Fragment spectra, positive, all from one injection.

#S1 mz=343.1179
69.0336: 4 | 81.0336: 9 <C5H5O+> | 85.0284: 2 | 107.0489: 4 <C7H7O+> | 109.0283: 3 | 123.0438: 3 | 137.0602: 3 | 140.0470: 4 | 145.0493: 2 | 151.0387: 2 | 155.0701: 7 <C8H11O3+ loss of C11H8O3> | 167.0702: 5 <C9H11O3+ loss of C10H8O3> | 177.9340: 2 | 181.0493: 100 <C9H9O4+ loss of C10H10O2> | 181.0858: 10 <C10H13O3+ loss of C9H6O3> | 182.0535: 3 | 189.0907: 13 <C12H13O2+ loss of C7H6O4> | 196.1049: 2 | 237.0903: 18 <C16H13O2+ loss of C3H6O4> | 241.0863: 2 | 279.1010: 14 <C18H15O3+ loss of CH2O2 + H2O> | 287.9779: 2 | 297.1111: 32 <C18H17O4+ loss of CH2O2> | 298.1141: 2 | 306.1127: 2 | 310.0840: 2 | 325.0894: 4 | 343.1176: 10 <C19H19O6+ (precursor)>
What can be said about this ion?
Likely formula C19H18O6 ([M+H]+, ion C19H19O6+). Retention time: 3.5 min.

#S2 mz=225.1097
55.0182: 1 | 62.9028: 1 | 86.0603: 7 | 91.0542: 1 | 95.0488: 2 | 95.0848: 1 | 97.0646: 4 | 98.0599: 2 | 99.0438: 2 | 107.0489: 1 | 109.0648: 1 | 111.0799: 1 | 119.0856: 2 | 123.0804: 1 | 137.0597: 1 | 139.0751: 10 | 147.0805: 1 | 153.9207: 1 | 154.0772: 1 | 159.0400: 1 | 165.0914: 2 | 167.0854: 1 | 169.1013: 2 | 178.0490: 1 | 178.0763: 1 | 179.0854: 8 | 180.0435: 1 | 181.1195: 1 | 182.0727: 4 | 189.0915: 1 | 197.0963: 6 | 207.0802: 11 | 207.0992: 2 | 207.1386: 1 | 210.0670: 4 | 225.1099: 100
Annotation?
Tentative composition C10H18NaO4+. The call may need more than this one scan. Retention time: 2.6 min.

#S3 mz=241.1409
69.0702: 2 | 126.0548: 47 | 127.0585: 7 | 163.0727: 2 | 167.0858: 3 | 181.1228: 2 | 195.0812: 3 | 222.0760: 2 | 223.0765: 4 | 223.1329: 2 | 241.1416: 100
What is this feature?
No confident match or formula. Retention time: 2.4 min.

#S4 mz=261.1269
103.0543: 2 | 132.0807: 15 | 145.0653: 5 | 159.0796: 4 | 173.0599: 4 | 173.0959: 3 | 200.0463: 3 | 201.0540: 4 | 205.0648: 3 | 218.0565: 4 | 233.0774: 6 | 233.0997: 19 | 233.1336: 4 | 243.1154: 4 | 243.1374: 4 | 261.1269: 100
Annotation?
Composition C19H17O+; not identified further. Another ion of the same compound would help confirm this. Retention time: 3.0 min.

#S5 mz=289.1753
55.0546: 3 <C4H7+> | 62.8835: 2 | 100.0756: 3 <C5H10NO+ loss of C8H15NO4> | 101.0597: 24 <C5H9O2+ loss of C8H16N2O3> | 144.1023: 3 <C7H14NO2+ loss of C6H11NO3> | 179.0927: 2 | 182.9646: 2 | 189.1233: 4 <C8H17N2O3+ loss of C5H8O2> | 231.8154: 2 | 250.0024: 2 | 289.1756: 100 <C13H25N2O5+ (precursor)>
Annotation?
Likely formula C13H24N2O5 ([M+H]+, ion C13H25N2O5+). Retention time: 0.7 min.

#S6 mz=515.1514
83.0779: 1 | 185.0426: 1 | 275.7634: 1 | 323.0885: 1 | 335.0887: 3 <C18H16NaO5+ loss of C6H12O6> | 352.0932: 1 | 353.0994: 50 <C18H18NaO6+ loss of C6H10O5> | 354.1024: 2 | 423.2622: 1 | 515.1517: 100 <C24H28NaO11+ (precursor)>
Annotation?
Likely formula C24H28O11 ([M+Na]+, ion C24H28NaO11+). Another ion of the same compound would help confirm this. Retention time: 2.1 min.

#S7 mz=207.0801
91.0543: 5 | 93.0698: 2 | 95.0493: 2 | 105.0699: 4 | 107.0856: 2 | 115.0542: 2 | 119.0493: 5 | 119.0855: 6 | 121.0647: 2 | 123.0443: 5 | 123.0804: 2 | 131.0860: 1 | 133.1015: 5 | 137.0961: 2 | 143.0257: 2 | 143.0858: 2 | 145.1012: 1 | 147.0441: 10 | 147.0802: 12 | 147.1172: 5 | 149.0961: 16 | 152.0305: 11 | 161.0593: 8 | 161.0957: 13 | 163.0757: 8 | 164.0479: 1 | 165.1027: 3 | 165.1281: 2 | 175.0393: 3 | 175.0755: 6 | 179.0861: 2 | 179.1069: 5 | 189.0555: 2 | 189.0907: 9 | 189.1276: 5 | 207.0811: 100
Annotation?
Composition C15H11O+; not identified further. Another ion of the same compound would help confirm this. Retention time: 2.8 min.

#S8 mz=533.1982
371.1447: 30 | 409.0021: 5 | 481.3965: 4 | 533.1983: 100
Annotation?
Tentative composition C25H34NaO11+. Retention time: 2.2 min.

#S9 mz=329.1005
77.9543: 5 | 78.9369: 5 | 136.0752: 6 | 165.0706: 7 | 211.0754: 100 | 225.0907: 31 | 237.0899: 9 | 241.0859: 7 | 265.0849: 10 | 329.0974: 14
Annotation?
Precursor loses CH2O2 + H2O to 265.0849. Fragments with one fitting formula: 136.0752 C8H10NO+. Retention time: 2.4 min.

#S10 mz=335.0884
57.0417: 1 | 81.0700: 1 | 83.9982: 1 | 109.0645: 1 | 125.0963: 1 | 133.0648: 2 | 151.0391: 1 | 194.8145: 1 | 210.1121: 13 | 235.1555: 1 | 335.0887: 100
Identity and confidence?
Composition C18H16NaO5+; not identified further. Another ion of the same compound would help confirm this. Retention time: 3.7 min.

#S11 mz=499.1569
69.0338: 3 <C4H5O+> | 73.0287: 1 | 83.0491: 4 <C5H7O+> | 87.0441: 12 <C4H7O2+> | 89.0597: 26 <C4H9O2+> | 99.0440: 12 <C5H7O2+> | 107.0699: 1 | 107.9397: 1 | 111.0439: 5 <C6H7O2+> | 113.0598: 1 | 125.0597: 1 | 131.0698: 1 | 133.0858: 12 <C6H13O3+> | 137.0591: 2 | 155.0698: 5 <C8H11O3+> | 186.9057: 1 | 199.0948: 1 | 269.9727: 1 | 307.0923: 1 | 319.0945: 1 | 337.1041: 63 <C18H18NaO5+ loss of C6H10O5> | 338.1090: 4 | 374.8736: 1 | 499.1559: 100 <C24H28NaO10+ (precursor)>
Which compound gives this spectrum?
Tentative composition C24H28NaO10+. Retention time: 2.7 min.

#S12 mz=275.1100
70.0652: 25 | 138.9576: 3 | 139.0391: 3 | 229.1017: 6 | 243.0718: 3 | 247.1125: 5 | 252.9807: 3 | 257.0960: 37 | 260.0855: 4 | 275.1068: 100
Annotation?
Fragments with one fitting formula: 70.0652 C4H8N+. Retention time: 2.3 min.

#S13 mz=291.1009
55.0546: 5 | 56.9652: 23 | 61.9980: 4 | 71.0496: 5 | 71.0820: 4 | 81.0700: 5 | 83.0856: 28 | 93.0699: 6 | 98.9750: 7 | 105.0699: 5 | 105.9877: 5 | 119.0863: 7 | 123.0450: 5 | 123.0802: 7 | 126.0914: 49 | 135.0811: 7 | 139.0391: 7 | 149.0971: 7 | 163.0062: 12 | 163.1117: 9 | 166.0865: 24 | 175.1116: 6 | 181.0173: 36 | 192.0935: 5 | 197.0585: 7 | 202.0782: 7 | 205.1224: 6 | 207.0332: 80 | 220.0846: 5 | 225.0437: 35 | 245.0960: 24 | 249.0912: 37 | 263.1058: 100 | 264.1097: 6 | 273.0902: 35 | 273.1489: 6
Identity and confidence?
Precursor loses H2O to 273.0902, CO to 263.1058, C2H2O to 249.0912, CH2O2 to 245.0960. Fragments with one fitting formula: 166.0865 C9H12NO2+, 163.1117 C11H15O+, 139.0391 C7H7O3+, 126.0914 C7H12NO+, 123.0802 C8H11O+, 93.0699 C7H9+, 83.0856 C6H11+, 55.0546 C4H7+. Retention time: 3.3 min.

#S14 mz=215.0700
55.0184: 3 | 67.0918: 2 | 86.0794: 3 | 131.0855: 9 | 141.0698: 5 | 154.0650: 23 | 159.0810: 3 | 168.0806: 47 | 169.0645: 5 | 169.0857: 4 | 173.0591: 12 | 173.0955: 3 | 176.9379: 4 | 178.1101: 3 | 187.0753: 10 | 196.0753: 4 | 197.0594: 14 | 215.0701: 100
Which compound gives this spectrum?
Tentative composition C13H11O3+. Retention time: 2.2 min.

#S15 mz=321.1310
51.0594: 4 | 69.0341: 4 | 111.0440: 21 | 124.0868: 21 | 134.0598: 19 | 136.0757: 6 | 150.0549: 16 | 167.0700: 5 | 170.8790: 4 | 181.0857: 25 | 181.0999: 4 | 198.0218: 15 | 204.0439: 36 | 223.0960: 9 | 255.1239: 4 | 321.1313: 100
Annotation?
Tentative composition C15H22NaO6+. A better scan would help confirm this. Retention time: 2.7 min.

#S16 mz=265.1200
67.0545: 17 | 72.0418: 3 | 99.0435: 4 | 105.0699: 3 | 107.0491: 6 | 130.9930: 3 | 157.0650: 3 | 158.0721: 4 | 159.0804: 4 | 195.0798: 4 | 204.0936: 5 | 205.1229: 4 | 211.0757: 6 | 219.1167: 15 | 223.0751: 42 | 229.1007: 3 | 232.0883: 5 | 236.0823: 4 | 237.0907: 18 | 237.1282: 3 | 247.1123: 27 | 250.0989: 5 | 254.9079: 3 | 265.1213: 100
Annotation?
Fragments with one fitting formula: 107.0491 C7H7O+, 105.0699 C8H9+, 99.0435 C5H7O2+, 67.0545 C5H7+. Retention time: 2.5 min.

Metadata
Species: Homo sapiens
Instrument: Q Exactive
Extract: ethanol-water (9:1)
Time: visit 2
Treatment: baseline (normal sleep)
Material: stool
Method: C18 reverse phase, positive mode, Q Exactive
Study: ONR Primary - Stool
Keywords: metabolomics, GNPS, Humans, Sleep
